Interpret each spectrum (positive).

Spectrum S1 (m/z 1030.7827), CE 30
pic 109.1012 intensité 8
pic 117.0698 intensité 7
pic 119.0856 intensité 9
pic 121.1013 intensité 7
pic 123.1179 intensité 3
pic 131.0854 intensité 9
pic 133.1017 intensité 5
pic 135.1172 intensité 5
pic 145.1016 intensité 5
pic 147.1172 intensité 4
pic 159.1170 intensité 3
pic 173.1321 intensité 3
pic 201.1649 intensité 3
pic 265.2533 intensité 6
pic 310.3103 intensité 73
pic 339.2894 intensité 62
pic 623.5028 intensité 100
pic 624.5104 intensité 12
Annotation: Ion C61H109NO9P+, likely [M+H]+ of C61H108NO9P; structure open. Likely class: Glycerophospholipids. (p = 0.97). Elutes at 1129 s.
Annotated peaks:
m/z 109.1012 C8H13+
m/z 117.0698 C9H9+
m/z 119.0856 C9H11+
m/z 121.1013 C9H13+
m/z 131.0854 C10H11+
m/z 133.1017 C10H13+
m/z 135.1172 C10H15+
m/z 145.1016 C11H13+
m/z 310.3103 C20H40NO+
m/z 339.2894 C21H39O3+
m/z 623.5028 C41H67O4+
m/z 624.5104 C37H71NO4P+
Structure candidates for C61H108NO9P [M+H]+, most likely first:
CCC=CCC=CCC=CCC=CCC=CCCCC(=O)OC(COC(=O)CCCCCCCC=CCCCCCCCC)COP(=O)(O)OCCNC(=O)CCCCCCCCCCCCCCCCC, p=0.28
CCC=CCC=CCC=CCC=CCC=CCCCC(=O)OCC(COP(=O)(O)OCCNC(=O)CCCCCCCCCCCCCCCCC)OC(=O)CCCCCCCC=CCCCCCCCC, p=0.19
other, p=0.53

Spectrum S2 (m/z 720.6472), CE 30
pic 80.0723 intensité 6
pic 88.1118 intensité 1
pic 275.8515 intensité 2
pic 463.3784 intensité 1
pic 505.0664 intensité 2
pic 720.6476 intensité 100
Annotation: Composition C43H87NNaO5+; not identified further. Another ion of the same compound would help confirm this. Elutes at 1129 s.

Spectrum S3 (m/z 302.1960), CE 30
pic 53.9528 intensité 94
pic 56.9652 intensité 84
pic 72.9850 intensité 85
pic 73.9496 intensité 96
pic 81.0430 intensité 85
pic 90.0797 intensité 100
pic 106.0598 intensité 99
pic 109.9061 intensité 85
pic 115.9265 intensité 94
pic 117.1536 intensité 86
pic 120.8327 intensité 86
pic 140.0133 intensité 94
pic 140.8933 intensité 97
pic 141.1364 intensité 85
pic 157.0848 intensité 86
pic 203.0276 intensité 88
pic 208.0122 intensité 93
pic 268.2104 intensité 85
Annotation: Best ion formula, uncertain: C15H28NO5+. This scan alone may not settle the call. Much of the strong signal is not assigned to this ion. Elutes at 1129 s.

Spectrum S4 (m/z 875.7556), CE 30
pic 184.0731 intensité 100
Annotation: Tentatively the lipid PC O-42:1 (C50H100NO7P, [M+NH4]+). This scan alone may not settle the call. (p = 0.66). Elutes at 1129 s.
Annotated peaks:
m/z 184.0731 C5H15NO4P+

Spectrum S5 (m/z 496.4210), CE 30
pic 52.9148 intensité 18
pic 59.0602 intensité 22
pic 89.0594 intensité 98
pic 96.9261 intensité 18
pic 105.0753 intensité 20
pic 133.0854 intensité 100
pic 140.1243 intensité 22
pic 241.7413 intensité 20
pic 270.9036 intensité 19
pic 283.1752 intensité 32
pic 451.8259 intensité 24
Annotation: Best ion formula, uncertain: C26H58NO7+. (p = 0.52). Elutes at 1129 s.
Annotated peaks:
m/z 283.1752 C12H27O7+
Structure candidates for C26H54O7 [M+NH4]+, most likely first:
3,6,9,12,15,18-Hexaoxadotriacontan-1-ol, CCCCCCCCCCCCCCOCCOCCOCCOCCOCCOCCO, p=0.22
other, p=0.78

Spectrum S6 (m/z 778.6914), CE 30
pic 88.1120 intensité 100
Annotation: Best ion formula, uncertain: C48H92NO6+. This scan alone may not settle the call. (p = 0.83). Elutes at 1129 s.

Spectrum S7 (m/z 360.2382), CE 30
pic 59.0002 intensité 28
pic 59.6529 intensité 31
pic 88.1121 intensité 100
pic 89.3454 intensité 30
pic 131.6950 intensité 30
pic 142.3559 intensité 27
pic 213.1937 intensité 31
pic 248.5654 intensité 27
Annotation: Best ion formula, uncertain: C18H34NO6+. This scan alone may not settle the call. Elutes at 1129 s.

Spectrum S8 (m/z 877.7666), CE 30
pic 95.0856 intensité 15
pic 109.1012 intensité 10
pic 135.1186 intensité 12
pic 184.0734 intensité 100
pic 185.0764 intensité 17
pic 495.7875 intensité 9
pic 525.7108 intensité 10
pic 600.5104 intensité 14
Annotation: Low-mass fragments fit 109.1012 C8H13+, 95.0856 C7H11+. No confident formula. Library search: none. Elutes at 1129 s.

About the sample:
Species: Caenorhabditis elegans
Instrument: Thermo Orbitrap ID-X Tribrid
Medium: NGM plates with OP50, 51 mM NaCl
Time: day 1 adult
Method: positive mode lipidomics, C18
Genotype: wild type
Material: whole worms (day 1 adults)
Sample metadata: sample source: C.Elegans tissue
Project: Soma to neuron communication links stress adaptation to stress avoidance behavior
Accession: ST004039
